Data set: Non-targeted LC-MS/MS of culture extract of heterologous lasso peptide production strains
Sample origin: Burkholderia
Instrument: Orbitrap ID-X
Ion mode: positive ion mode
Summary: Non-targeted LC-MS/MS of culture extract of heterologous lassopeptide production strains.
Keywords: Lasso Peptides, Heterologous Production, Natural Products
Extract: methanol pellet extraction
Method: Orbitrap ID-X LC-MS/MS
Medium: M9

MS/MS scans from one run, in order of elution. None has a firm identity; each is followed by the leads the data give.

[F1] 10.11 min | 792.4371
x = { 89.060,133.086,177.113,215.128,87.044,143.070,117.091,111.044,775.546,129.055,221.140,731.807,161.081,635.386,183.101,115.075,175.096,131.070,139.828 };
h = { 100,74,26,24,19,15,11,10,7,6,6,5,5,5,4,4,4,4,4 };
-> By mass alone: 161.081 C7H13O4+, 143.070 C7H11O3+, 133.086 C6H13O3+, 129.055 C6H9O3+, 117.091 C6H13O2+, 111.044 C6H7O2+, 89.060 C4H9O2+, 87.044 C4H7O2+. Often a marker: 133.086 (polyethylene glycol unit), 89.060 (polyethylene glycol unit); isomers are possible. Formula: undetermined. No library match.

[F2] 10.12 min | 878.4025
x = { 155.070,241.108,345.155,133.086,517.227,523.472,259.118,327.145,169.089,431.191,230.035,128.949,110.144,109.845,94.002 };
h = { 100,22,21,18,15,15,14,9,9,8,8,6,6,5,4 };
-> By mass alone: 155.070 C8H11O3+, 133.086 C6H13O3+. Often a marker: 133.086 (polyethylene glycol unit); isomers are possible. Formula: undetermined. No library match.

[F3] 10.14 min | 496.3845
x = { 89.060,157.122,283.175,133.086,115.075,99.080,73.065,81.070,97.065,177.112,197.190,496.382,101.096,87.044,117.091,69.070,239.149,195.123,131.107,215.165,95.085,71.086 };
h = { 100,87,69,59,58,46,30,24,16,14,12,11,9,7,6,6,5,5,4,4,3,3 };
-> C25H54NO8+; most likely C25H50O8 as [M+NH4]+. No structure assigned. This scan alone may not settle the call.
Annotated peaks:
  m/z 496.382 C25H54NO8+ (precursor)
  m/z 283.175 C12H27O7+
  m/z 239.149 C10H23O6+
  m/z 215.165 C12H23O3+
  m/z 197.190 C13H25O+
  m/z 195.123 C8H19O5+
  m/z 177.112 C8H17O4+
  m/z 157.122 C9H17O2+
  m/z 133.086 C6H13O3+
  m/z 131.107 C7H15O2+
  m/z 117.091 C6H13O2+
  m/z 115.075 C6H11O2+
  m/z 101.096 C6H13O+
  m/z 99.080 C6H11O+
  m/z 97.065 C6H9O+
  m/z 89.060 C4H9O2+
  m/z 87.044 C4H7O2+
  m/z 81.070 C6H9+
  m/z 73.065 C4H9O+
  m/z 69.070 C5H9+

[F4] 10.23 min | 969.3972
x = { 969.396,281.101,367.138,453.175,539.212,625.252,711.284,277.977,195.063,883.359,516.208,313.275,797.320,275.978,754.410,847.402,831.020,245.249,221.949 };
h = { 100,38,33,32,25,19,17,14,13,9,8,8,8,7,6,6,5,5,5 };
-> C44H66NaO22+; most likely C44H66O22 as [M+Na]+. No structure assigned.
Annotated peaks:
  m/z 969.396 C44H66NaO22+ (precursor)
  m/z 625.252 C23H45O19+
  m/z 539.212 C26H35O12+
  m/z 516.208 C38H28O2+•
  m/z 453.175 C22H29O10+
  m/z 367.138 C18H23O8+
  m/z 281.101 C14H17O6+
  m/z 195.063 C8H12NaO4+
Structure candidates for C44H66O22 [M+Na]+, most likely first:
  CC1CC(=O)OC(C)CC(=O)OC(C)CC(=O)OC(C)CC(=O)OC(C)CC(=O)OC(C)CC(=O)OC(C)CC(=O)OC(C)CC(=O)OC(C)CC(=O)OC(C)CC(=O)OC(C)CC(=O)O1 (in silico) (18%)
  other (82%)

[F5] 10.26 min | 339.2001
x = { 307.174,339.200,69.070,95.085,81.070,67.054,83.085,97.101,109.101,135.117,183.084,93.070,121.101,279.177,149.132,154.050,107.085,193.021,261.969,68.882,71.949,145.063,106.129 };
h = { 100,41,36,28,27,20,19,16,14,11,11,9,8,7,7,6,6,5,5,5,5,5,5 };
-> Neutral losses: CH4O to 307.174. By mass alone: 149.132 C11H17+, 135.117 C10H15+, 121.101 C9H13+, 109.101 C8H13+, 107.085 C8H11+, 97.101 C7H13+, 95.085 C7H11+, 93.070 C7H9+, 83.085 C6H11+, 81.070 C6H9+, 69.070 C5H9+, 67.054 C5H7+. Formula: undetermined. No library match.

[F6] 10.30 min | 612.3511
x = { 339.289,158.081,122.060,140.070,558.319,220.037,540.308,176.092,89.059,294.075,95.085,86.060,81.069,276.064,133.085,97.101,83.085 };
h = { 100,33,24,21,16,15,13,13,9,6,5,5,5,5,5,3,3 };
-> Neutral losses: 3 H2O to 558.319. Candidate ion formulas, none certain: C28H55NO11P+ 0.62; C33H51NNaO8+ 0.17. The first would be C28H54NO11P as [M+H]+. Assuming C28H55NO11P+: fragment formulas: 558.319 C28H49NO8P+, 540.308 C28H47NO7P+, 339.289 C21H39O3+, 276.064 C10H15NO6P+, 220.037 C7H11NO5P+, 176.092 C7H14NO4+, 158.081 C7H12NO3+, 140.070 C7H10NO2+, 133.085 C6H13O3+, 122.060 C7H8NO+, 95.085 C7H11+, 89.059 C4H9O2+, 86.060 C4H8NO+, 81.069 C6H9+. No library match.

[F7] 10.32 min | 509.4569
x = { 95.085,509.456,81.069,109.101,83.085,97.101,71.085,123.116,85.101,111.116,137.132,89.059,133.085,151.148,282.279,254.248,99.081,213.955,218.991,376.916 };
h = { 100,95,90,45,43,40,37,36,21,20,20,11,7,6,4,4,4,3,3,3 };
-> Best ion formula, uncertain: C32H61O4+.
Annotated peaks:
  m/z 509.456 C32H61O4+ (precursor)
  m/z 151.148 C11H19+
  m/z 137.132 C10H17+
  m/z 123.116 C9H15+
  m/z 111.116 C8H15+
  m/z 109.101 C8H13+
  m/z 97.101 C7H13+
  m/z 95.085 C7H11+
  m/z 85.101 C6H13+
  m/z 83.085 C6H11+
  m/z 81.069 C6H9+
  m/z 71.085 C5H11+

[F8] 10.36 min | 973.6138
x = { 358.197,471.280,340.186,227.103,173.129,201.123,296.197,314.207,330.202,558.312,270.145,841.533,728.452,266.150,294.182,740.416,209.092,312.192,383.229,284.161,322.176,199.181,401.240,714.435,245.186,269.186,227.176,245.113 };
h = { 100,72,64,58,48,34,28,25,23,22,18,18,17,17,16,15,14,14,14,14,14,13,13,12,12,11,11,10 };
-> By mass alone: 173.129 C8H17N2O2+. Formula: undetermined. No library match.
